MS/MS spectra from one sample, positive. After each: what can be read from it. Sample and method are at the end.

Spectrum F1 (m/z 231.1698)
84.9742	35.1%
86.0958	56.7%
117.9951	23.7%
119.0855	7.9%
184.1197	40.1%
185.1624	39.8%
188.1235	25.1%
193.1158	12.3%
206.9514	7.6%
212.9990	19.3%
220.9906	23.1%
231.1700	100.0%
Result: Mass differences fit CH2O2 to 185.1624. Small ions: 86.0958 C5H12N+. Commonly read as 86.0958 (leucine or isoleucine immonium), though other structures fit. Retention time: 1.1 min.

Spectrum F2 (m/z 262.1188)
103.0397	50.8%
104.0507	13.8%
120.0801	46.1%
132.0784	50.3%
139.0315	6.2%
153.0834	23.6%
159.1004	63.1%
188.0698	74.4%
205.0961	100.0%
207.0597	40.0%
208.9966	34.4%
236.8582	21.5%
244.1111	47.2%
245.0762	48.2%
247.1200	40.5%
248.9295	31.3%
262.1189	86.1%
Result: Formula candidates: C13H16N3O3+ (score 0.90, explains 57%). The first would be C13H15N3O3 as [M+H]+. If C13H16N3O3+: main product ions: 244.1111 C13H14N3O2+, 205.0961 C11H13N2O2+, 188.0698 C11H10NO2+, 120.0801 C8H10N+, 104.0507 C7H6N+, 103.0397 C4H7O3+. Retention time: 2.0 min.

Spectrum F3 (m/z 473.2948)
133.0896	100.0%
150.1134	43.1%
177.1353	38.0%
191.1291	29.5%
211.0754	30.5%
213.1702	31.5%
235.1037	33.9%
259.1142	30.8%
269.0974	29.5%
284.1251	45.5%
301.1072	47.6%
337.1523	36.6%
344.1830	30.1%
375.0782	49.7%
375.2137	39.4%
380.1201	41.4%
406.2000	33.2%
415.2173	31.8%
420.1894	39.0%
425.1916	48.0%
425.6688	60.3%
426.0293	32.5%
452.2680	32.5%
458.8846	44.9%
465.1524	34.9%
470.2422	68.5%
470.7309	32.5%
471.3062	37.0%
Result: Tentative composition C21H45O11+. A better scan would help confirm this. Some main peaks are unassigned, so the spectrum may be mixed. Retention time: 3.0 min.

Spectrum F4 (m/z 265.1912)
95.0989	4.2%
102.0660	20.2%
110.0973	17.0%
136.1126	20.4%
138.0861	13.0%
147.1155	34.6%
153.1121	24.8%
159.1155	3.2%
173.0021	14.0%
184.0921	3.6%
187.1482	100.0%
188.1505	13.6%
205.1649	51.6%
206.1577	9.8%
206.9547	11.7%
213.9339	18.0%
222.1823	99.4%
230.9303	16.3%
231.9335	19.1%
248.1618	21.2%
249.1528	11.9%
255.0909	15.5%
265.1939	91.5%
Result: Tentative composition C15H25N2O2+. Retention time: 4.0 min.

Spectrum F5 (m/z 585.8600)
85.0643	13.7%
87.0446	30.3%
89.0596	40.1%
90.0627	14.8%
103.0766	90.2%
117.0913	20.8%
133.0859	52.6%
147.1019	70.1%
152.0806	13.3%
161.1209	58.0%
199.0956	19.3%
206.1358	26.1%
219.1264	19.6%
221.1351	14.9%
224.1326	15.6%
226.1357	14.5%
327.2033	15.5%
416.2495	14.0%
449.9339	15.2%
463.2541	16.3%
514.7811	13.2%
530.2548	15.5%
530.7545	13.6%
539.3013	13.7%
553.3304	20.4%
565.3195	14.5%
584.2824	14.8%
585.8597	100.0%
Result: Small ions: 89.0596 C4H9O2+, 87.0446 C4H7O2+. Commonly read as 89.0596 (polyethylene glycol unit), though other structures fit. Retention time: 4.2 min.

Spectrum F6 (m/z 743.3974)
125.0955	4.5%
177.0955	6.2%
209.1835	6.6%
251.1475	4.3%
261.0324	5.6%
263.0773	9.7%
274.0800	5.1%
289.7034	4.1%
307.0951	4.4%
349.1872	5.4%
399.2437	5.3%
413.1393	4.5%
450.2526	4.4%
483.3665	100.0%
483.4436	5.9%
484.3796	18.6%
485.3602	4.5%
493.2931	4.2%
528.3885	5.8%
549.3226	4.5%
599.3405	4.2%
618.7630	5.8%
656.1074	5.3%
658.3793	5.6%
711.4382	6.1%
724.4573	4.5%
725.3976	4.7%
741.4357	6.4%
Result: A weak lead: PI 25:1;O2, C34H63O15P, [M+H]+. (p = 0.52). Retention time: 6.3 min.
Assigned peaks: 493.2931 C24H46O8P+ | 483.4436 C30H59O4+ | 483.3665 C28H51O6+ | 413.1393 C12H30O13P+ | 349.1872 C16H29O8+ | 263.0773 C10H15O8+ | 251.1475 C11H23O6+ | 125.0955 C8H13O+

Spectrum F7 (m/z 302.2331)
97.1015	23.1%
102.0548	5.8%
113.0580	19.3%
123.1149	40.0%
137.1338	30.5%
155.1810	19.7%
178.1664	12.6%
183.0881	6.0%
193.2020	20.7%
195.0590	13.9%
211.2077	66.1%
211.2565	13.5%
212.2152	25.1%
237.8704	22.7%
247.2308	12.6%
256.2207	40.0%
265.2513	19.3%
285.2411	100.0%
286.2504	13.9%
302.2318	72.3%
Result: Tentative composition C16H32NO4+. A better scan would help confirm this. Some main peaks are unassigned, so the spectrum may be mixed. Retention time: 6.4 min.

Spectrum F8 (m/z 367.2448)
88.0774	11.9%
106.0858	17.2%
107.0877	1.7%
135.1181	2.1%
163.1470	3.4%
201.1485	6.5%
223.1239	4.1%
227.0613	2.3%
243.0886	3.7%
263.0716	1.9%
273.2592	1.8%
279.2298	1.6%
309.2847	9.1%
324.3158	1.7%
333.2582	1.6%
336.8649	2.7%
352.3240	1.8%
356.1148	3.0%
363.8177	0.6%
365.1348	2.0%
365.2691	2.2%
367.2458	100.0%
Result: Small ions: 135.1181 C10H15+, 106.0858 C4H12NO2+, 88.0774 C4H10NO+. Retention time: 6.8 min.

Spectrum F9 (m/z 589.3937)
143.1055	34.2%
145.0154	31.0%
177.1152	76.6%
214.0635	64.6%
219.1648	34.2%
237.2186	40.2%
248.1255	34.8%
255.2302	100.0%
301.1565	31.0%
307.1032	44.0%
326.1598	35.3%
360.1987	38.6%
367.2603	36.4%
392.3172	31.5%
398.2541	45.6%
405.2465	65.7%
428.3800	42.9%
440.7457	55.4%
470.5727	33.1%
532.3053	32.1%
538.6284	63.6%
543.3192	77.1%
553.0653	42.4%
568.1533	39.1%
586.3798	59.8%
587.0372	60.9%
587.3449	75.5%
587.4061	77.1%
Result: Tentative composition C29H58NaO10+. Another ion of the same compound would help confirm this. Retention time: 6.8 min.

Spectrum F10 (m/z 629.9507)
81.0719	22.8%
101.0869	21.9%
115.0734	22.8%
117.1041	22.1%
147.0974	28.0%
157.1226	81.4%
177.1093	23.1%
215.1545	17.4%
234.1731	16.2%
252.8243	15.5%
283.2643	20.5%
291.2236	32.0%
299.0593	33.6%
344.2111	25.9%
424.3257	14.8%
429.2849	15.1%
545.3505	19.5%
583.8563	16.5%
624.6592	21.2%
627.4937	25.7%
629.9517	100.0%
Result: Small ions: 117.1041 C5H13N2O+, 81.0719 C6H9+. Retention time: 8.4 min.

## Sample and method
Sample origin: Homo sapiens
Mass spectrometer: maXis
Extract: ethanol-water 1:1
Material: facial skin swab
Clinical group: healthy
Method: C18 reverse phase, ESI positive, maXis
Data set: Shiseido skin samples
Tags: skin, beauty products
MassIVE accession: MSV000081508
